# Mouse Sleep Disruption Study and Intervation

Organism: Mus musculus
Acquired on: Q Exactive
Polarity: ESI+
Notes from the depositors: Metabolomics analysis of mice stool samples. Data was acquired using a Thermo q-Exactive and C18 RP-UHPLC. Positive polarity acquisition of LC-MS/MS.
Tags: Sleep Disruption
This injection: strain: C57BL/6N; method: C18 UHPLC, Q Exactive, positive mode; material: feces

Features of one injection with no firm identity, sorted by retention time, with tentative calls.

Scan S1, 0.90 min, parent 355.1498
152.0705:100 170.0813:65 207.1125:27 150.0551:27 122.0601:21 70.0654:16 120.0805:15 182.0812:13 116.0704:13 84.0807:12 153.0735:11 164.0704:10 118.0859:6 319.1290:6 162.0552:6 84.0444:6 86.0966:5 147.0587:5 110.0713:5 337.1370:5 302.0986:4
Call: Ion C16H23N2O7+, likely [M+H]+ of C16H22N2O7; structure open.
Peak assignments: m/z 319.1290 C16H19N2O5+ (2 H2O lost); m/z 207.1125 C11H15N2O2+ (C5H8O5 lost); m/z 182.0812 C9H12NO3+ (C7H11NO4 lost); m/z 170.0813 C8H12NO3+ (C8H11NO4 lost); m/z 164.0704 C9H10NO2+ (C7H13NO5 lost); m/z 162.0552 C9H8NO2+ (C7H15NO5 lost); m/z 152.0705 C8H10NO2+; m/z 150.0551 C8H8NO2+; m/z 122.0601 C7H8NO+; m/z 120.0805 C8H10N+; m/z 118.0859 C5H12NO2+; m/z 116.0704 C5H10NO2+; m/z 86.0966 C5H12N+; m/z 84.0807 C5H10N+; m/z 84.0444 C4H6NO+; m/z 70.0654 C4H8N+

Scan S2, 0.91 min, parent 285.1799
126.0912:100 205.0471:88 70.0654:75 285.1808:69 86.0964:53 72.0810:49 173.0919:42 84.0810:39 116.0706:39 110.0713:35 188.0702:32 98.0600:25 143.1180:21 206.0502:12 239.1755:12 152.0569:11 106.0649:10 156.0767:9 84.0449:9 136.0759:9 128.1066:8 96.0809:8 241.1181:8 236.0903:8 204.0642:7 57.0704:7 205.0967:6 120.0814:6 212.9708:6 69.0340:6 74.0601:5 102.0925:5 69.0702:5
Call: Ion C14H25N2O4+, likely [M+H]+ of C14H24N2O4; structure open.
Peak assignments: m/z 285.1808 precursor; m/z 241.1181 C11H17N2O4+ (C3H8 lost); m/z 239.1755 C13H23N2O2+ (CH2O2 lost); m/z 205.0967 C11H13N2O2+ (C3H12O2 lost); m/z 173.0919 C7H13N2O3+ (C7H12O lost); m/z 152.0569 C7H8N2O2+•; m/z 143.1180 C7H15N2O+ (C7H10O3 lost); m/z 136.0759 C8H10NO+ (C6H15NO3 lost); m/z 128.1066 C7H14NO+ (C7H11NO3 lost); m/z 126.0912 C7H12NO+ (C7H13NO3 lost); m/z 120.0814 C8H10N+ (C6H15NO4 lost); m/z 116.0706 C5H10NO2+ (C9H15NO2 lost); m/z 106.0649 C7H8N+ (C7H17NO4 lost); m/z 98.0600 C5H8NO+ (C9H17NO3 lost); m/z 96.0809 C6H10N+ (C8H15NO4 lost); m/z 86.0964 C5H12N+ (C9H13NO4 lost); m/z 84.0810 C5H10N+; m/z 84.0449 C4H6NO+; m/z 74.0601 C3H8NO+; m/z 72.0810 C4H10N+; m/z 70.0654 C4H8N+; m/z 69.0702 C5H9+; m/z 69.0340 C4H5O+; m/z 57.0704 C4H9+

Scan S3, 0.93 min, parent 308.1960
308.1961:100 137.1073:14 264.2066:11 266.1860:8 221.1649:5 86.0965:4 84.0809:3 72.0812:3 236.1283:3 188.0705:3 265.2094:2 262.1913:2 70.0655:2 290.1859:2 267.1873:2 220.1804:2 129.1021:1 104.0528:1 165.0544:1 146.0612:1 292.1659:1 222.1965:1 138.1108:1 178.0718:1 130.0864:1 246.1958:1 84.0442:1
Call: The ion is C16H26N3O3+. A better scan would help confirm this.
Peak assignments: m/z 308.1961 precursor; m/z 292.1659 C15H22N3O3+ (CH4 lost); m/z 290.1859 C16H24N3O2+ (H2O lost); m/z 266.1860 C14H24N3O2+ (C2H2O lost); m/z 264.2066 C15H26N3O+ (CO2 lost); m/z 262.1913 C15H24N3O+ (CH2O2 lost); m/z 246.1958 C15H24N3+ (CH2O3 lost); m/z 236.1283 C13H18NO3+ (C3H8N2 lost); m/z 222.1965 C13H24N3+ (C3H2O3 lost); m/z 221.1649 C13H21N2O+ (C3H5NO2 lost); m/z 220.1804 C13H22N3+ (C3H4O3 lost); m/z 165.0544 C9H9O3+ (C7H17N3 lost); m/z 137.1073 C8H13N2+ (C8H13NO3 lost); m/z 130.0864 C6H12NO2+ (C10H14N2O lost); m/z 129.1021 C6H13N2O+ (C10H13NO2 lost); m/z 86.0965 C5H12N+; m/z 84.0809 C5H10N+; m/z 84.0442 C4H6NO+; m/z 72.0812 C4H10N+; m/z 70.0655 C4H8N+

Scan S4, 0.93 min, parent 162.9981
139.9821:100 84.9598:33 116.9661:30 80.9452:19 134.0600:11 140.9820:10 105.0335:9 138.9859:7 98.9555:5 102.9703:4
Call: Likely inorganic or metal-containing ion. A better scan would help confirm this.

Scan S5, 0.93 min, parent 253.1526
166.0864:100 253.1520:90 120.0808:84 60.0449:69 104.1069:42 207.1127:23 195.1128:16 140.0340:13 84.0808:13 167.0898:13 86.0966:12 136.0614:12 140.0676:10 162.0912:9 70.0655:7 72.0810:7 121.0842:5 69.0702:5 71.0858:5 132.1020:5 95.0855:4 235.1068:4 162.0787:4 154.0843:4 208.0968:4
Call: Tentative composition C11H22N2NaO3+. Class: Carboxylic acids and derivatives.
Peak assignments: m/z 253.1520 precursor; m/z 166.0864 C9H12NO2+ (C2H10NNaO lost); m/z 162.0912 C10H12NO+ (CH10NNaO2 lost); m/z 154.0843 C6H13NNaO2+ (C5H9NO lost); m/z 140.0676 C5H11NNaO2+ (C6H11NO lost); m/z 132.1020 C6H14NO2+ (C5H8NNaO lost); m/z 120.0808 C8H10N+ (C3H12NNaO3 lost); m/z 104.1069 C5H14NO+ (C6H8NNaO2 lost); m/z 95.0855 C7H11+ (C4H11N2NaO3 lost); m/z 86.0966 C5H12N+ (C6H10NNaO3 lost); m/z 84.0808 C5H10N+ (C6H12NNaO3 lost); m/z 72.0810 C4H10N+ (C7H12NNaO3 lost); m/z 71.0858 C5H11+ (C6H11N2NaO3 lost); m/z 70.0655 C4H8N+ (C7H14NNaO3 lost); m/z 69.0702 C5H9+ (C6H13N2NaO3 lost); m/z 60.0449 C2H6NO+ (C9H16NNaO2 lost)

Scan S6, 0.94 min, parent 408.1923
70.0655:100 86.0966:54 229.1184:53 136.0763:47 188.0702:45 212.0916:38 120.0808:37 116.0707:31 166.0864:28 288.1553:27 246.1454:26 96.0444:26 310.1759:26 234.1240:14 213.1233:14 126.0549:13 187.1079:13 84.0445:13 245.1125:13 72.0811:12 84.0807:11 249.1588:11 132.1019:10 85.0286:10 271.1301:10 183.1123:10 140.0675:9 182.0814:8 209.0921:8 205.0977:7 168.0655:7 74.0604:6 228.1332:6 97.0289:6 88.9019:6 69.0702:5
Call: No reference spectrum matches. No formula scored well. Small ions: 136.0763 C8H10NO+, 120.0808 C8H10N+, 116.0707 C5H10NO2+, 97.0289 C5H5O2+, 86.0966 C5H12N+, 85.0286 C4H5O2+, 84.0807 C5H10N+, 84.0445 C4H6NO+, 74.0604 C3H8NO+, 72.0811 C4H10N+, 70.0655 C4H8N+, 69.0702 C5H9+. Often a marker: 136.0763 (tyrosine immonium), 120.0808 (phenylalanine immonium), 86.0966 (leucine or isoleucine immonium); isomers are possible.

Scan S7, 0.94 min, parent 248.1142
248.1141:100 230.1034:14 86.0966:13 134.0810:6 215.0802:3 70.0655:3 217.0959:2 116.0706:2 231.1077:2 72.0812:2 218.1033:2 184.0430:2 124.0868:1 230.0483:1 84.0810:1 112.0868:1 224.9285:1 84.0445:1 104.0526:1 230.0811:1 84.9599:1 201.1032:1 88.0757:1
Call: Tentative composition C11H14N5O2+. A better scan would help confirm this.
Peak assignments: m/z 248.1141 precursor; m/z 230.1034 C11H12N5O+ (H2O lost); m/z 218.1033 C10H12N5O+ (CH2O lost); m/z 217.0959 C10H11N5O+•; m/z 215.0802 C10H9N5O+•; m/z 124.0868 C6H10N3+ (C5H4N2O2 lost); m/z 116.0706 C5H10NO2+ (C6H4N4 lost); m/z 112.0868 C5H10N3+ (C6H4N2O2 lost); m/z 88.0757 C4H10NO+ (C7H4N4O lost); m/z 84.0810 C5H10N+ (C6H4N4O2 lost); m/z 84.0445 C4H6NO+ (C7H8N4O lost); m/z 72.0812 C4H10N+ (C7H4N4O2 lost); m/z 70.0655 C4H8N+ (C7H6N4O2 lost)

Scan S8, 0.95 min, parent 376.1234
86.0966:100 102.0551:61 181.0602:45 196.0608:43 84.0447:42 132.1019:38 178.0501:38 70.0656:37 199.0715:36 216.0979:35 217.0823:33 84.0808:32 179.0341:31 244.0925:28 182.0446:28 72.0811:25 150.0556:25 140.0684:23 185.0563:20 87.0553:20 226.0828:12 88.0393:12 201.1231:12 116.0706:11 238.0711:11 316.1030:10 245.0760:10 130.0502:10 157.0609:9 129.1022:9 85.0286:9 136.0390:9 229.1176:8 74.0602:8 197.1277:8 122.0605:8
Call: Ion C15H22NO10+, likely [M+H]+ of C15H21NO10; structure open.
Peak assignments: m/z 316.1030 C13H18NO8+ (C2H4O2 lost); m/z 244.0925 C11H16O6+•; m/z 238.0711 C11H12NO5+ (C4H10O5 lost); m/z 226.0828 C11H14O5+•; m/z 196.0608 C9H10NO4+ (C6H12O6 lost); m/z 182.0446 C8H8NO4+ (C7H14O6 lost); m/z 179.0341 C9H7O4+ (C6H15NO6 lost); m/z 178.0501 C9H8NO3+ (C6H14O7 lost); m/z 150.0556 C8H8NO2+; m/z 136.0390 C7H6NO2+; m/z 132.1019 C6H14NO2+; m/z 130.0502 C5H8NO3+; m/z 122.0605 C7H8NO+; m/z 116.0706 C5H10NO2+; m/z 102.0551 C4H8NO2+; m/z 88.0393 C3H6NO2+; m/z 86.0966 C5H12N+; m/z 85.0286 C4H5O2+; m/z 84.0808 C5H10N+; m/z 84.0447 C4H6NO+; m/z 74.0602 C3H8NO+; m/z 72.0811 C4H10N+; m/z 70.0656 C4H8N+

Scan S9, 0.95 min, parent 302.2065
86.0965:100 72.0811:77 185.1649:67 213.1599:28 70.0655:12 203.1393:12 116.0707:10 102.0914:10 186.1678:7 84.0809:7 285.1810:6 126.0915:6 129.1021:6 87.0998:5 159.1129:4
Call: [M+H]+ of C14H27N3O4; a weak lead is Ile-Val-Ala, CCC(C)C(N)C(=O)NC(C(=O)NC(C)C(=O)O)C(C)C or something close to it.
Structure candidates for C14H27N3O4 [M+H]+, most likely first: Ile-Val-Ala, CCC(C)C(N)C(=O)NC(C(=O)NC(C)C(=O)O)C(C)C 24%; Val-Ile-Ala, CCC(C)C(NC(=O)C(N)C(C)C)C(=O)NC(C)C(=O)O 4%; Leu-Val-Ala, CC(C)CC(N)C(=O)NC(C(=O)NC(C)C(=O)O)C(C)C 3%; other 69%
Peak assignments: m/z 285.1810 C14H25N2O4+ (NH3 lost); m/z 213.1599 C11H21N2O2+ (C3H7NO2 lost); m/z 203.1393 C9H19N2O3+ (C5H9NO lost); m/z 185.1649 C10H21N2O+ (C4H7NO3 lost); m/z 159.1129 C7H15N2O2+ (C7H13NO2 lost); m/z 129.1021 C6H13N2O+ (C8H15NO3 lost); m/z 126.0915 C7H12NO+ (C7H16N2O3 lost); m/z 116.0707 C5H10NO2+ (C9H18N2O2 lost); m/z 102.0914 C5H12NO+; m/z 86.0965 C5H12N+; m/z 84.0809 C5H10N+; m/z 72.0811 C4H10N+; m/z 70.0655 C4H8N+

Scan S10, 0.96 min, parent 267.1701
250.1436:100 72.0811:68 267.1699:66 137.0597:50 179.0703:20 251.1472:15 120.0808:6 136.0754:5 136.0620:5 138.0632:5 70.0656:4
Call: Likely COc1cc(CCC(=O)NCCCCN)ccc1O (C14H22N2O3, [M+H]+).
Structure candidates for C14H22N2O3 [M+H]+, most likely first: COc1cc(CCC(=O)NCCCCN)ccc1O 75%; other 25%
Peak assignments: m/z 267.1699 precursor; m/z 250.1436 C14H20NO3+ (NH3 lost); m/z 179.0703 C10H11O3+ (piece *C(=O)CCc1ccc(O)c(OC)c1); m/z 137.0597 C8H9O2+ (piece *Cc1ccc(O)c(OC)c1); m/z 136.0754 C8H10NO+ (C6H13NO2 lost); m/z 120.0808 C8H10N+ (C6H13NO3 lost); m/z 72.0811 C4H10N+ (piece *CCCCN); m/z 70.0656 C4H8N+ (C10H15NO3 lost)

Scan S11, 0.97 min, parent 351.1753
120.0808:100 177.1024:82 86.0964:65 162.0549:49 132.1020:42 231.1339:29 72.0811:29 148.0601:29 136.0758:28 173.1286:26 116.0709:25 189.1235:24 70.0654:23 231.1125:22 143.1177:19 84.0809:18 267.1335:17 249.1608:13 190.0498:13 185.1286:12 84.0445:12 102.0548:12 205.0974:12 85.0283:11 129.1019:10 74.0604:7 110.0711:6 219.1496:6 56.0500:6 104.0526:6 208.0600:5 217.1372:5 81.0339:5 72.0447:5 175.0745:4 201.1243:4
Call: Tentative composition C14H27N2O8+. A better scan would help confirm this.
Peak assignments: m/z 267.1335 C13H19N2O4+ (CH8O4 lost); m/z 231.1339 C10H19N2O4+ (C4H8O4 lost); m/z 231.1125 C13H15N2O2+ (CH12O6 lost); m/z 219.1496 C13H19N2O+ (CH8O7 lost); m/z 205.0974 C11H13N2O2+ (C3H14O6 lost); m/z 201.1243 C9H17N2O3+ (C5H10O5 lost); m/z 190.0498 C10H8NO3+ (C4H19NO5 lost); m/z 189.1235 C8H17N2O3+ (C6H10O5 lost); m/z 185.1286 C9H17N2O2+ (C5H10O6 lost); m/z 177.1024 C10H13N2O+ (C4H14O7 lost); m/z 175.0745 C11H11O2+ (C3H16N2O6 lost); m/z 173.1286 C8H17N2O2+ (C6H10O6 lost); m/z 162.0549 C9H8NO2+ (C5H19NO6 lost); m/z 148.0601 C5H10NO4+; m/z 143.1177 C7H15N2O+; m/z 136.0758 C8H10NO+; m/z 132.1020 C6H14NO2+; m/z 129.1019 C6H13N2O+; m/z 120.0808 C8H10N+; m/z 116.0709 C5H10NO2+; m/z 102.0548 C4H8NO2+; m/z 86.0964 C5H12N+; m/z 85.0283 C4H5O2+; m/z 84.0809 C5H10N+; m/z 84.0445 C4H6NO+; m/z 81.0339 C5H5O+; m/z 74.0604 C3H8NO+; m/z 72.0811 C4H10N+; m/z 72.0447 C3H6NO+; m/z 70.0654 C4H8N+; m/z 56.0500 C3H6N+

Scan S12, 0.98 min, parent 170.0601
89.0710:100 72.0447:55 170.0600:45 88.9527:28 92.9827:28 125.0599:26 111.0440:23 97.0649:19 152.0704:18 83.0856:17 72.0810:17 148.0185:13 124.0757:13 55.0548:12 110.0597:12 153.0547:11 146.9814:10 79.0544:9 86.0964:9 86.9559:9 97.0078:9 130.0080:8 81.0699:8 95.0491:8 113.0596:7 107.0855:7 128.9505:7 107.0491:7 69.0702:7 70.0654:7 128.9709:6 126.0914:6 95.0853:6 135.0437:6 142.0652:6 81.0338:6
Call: Tentative composition C11H8NO+. The call may need more than this one scan. Much of the strong signal is not assigned to this ion.

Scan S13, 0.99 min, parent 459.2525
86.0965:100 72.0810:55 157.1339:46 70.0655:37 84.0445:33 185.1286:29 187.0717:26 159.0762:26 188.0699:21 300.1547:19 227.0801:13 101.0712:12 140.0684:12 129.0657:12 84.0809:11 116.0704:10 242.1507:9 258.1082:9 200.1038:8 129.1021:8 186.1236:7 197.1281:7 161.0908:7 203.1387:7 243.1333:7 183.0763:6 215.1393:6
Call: Ion C19H35N6O7+, likely [M+H]+ of C19H34N6O7; structure open. A better scan would help confirm this.
Peak assignments: m/z 300.1547 C13H22N3O5+ (C6H13N3O2 lost); m/z 258.1082 C10H16N3O5+; m/z 243.1333 C11H19N2O4+; m/z 242.1507 C11H20N3O3+; m/z 215.1393 C10H19N2O3+; m/z 203.1387 C9H19N2O3+; m/z 200.1038 C8H14N3O3+; m/z 197.1281 C10H17N2O2+; m/z 188.0699 C11H10NO2+; m/z 186.1236 C8H16N3O2+; m/z 185.1286 C9H17N2O2+; m/z 183.0763 C8H11N2O3+; m/z 159.0762 C6H11N2O3+; m/z 157.1339 C8H17N2O+; m/z 140.0684 C5H8N4O+•; m/z 129.1021 C6H13N2O+; m/z 129.0657 C5H9N2O2+; m/z 116.0704 C5H10NO2+; m/z 101.0712 C4H9N2O+; m/z 86.0965 C5H12N+; m/z 84.0809 C5H10N+; m/z 84.0445 C4H6NO+; m/z 72.0810 C4H10N+; m/z 70.0655 C4H8N+

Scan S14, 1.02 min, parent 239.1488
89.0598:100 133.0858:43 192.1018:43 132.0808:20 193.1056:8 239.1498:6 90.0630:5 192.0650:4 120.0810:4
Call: Tentative composition C10H23O6+. Class: Organooxygen compounds. Possibly formed in the source.
Peak assignments: m/z 239.1498 precursor; m/z 133.0858 C6H13O3+ (C4H10O3 lost); m/z 89.0598 C4H9O2+ (C6H14O4 lost)

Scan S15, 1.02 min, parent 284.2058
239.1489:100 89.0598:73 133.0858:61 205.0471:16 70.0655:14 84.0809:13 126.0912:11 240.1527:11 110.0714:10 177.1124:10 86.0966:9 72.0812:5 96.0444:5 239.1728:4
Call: Ion C12H30NO6+, likely [M+NH4]+ of C12H26O6; structure open.
Structure candidates for C12H26O6 [M+NH4]+, most likely first: 3,6,9,12,15-Pentaoxaheptadecan-1-ol, CCOCCOCCOCCOCCOCCO 54%; other 46%
Peak assignments: m/z 239.1489 C10H23O6+ (C2H7N lost); m/z 133.0858 C6H13O3+ (C6H17NO3 lost); m/z 89.0598 C4H9O2+ (C8H21NO4 lost)

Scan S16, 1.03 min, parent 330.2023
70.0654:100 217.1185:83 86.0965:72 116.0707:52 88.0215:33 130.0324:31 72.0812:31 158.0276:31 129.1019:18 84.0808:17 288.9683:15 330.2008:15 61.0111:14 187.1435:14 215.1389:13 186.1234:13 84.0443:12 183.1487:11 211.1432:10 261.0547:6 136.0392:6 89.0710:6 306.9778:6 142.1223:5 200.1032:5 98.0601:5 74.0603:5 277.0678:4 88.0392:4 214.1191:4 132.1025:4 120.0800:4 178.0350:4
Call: [M+H]+ of C15H27N3O5; a weak lead is Ile-Thr-Pro, CCC(C)C(N)C(=O)NC(C(=O)N1CCCC1C(=O)O)C(C)O or something close to it. Class: Carboxylic acids and derivatives.
Structure candidates for C15H27N3O5 [M+H]+, most likely first: Ile-Thr-Pro, CCC(C)C(N)C(=O)NC(C(=O)N1CCCC1C(=O)O)C(C)O 9%; Leu-Thr-Pro, CC(C)CC(N)C(=O)NC(C(=O)N1CCCC1C(=O)O)C(C)O 7%; other 84%
Peak assignments: m/z 330.2008 precursor; m/z 217.1185 C9H17N2O4+ (C6H11NO lost); m/z 215.1389 C10H19N2O3+ (C5H9NO2 lost); m/z 214.1191 C9H16N3O3+ (C6H12O2 lost); m/z 211.1432 C11H19N2O2+ (C4H9NO3 lost); m/z 200.1032 C8H14N3O3+ (C7H14O2 lost); m/z 187.1435 C9H19N2O2+ (C6H9NO3 lost); m/z 186.1234 C8H16N3O2+ (C7H12O3 lost); m/z 183.1487 C10H19N2O+ (C5H9NO4 lost); m/z 142.1223 C8H16NO+ (C7H12N2O4 lost); m/z 136.0392 C7H6NO2+ (C8H22N2O3 lost); m/z 132.1025 C6H14NO2+ (C9H14N2O3 lost); m/z 129.1019 C6H13N2O+; m/z 120.0800 C8H10N+; m/z 116.0707 C5H10NO2+; m/z 98.0601 C5H8NO+; m/z 89.0710 C3H9N2O+; m/z 88.0392 C3H6NO2+; m/z 86.0965 C5H12N+; m/z 84.0808 C5H10N+; m/z 84.0443 C4H6NO+; m/z 74.0603 C3H8NO+; m/z 72.0812 C4H10N+; m/z 70.0654 C4H8N+
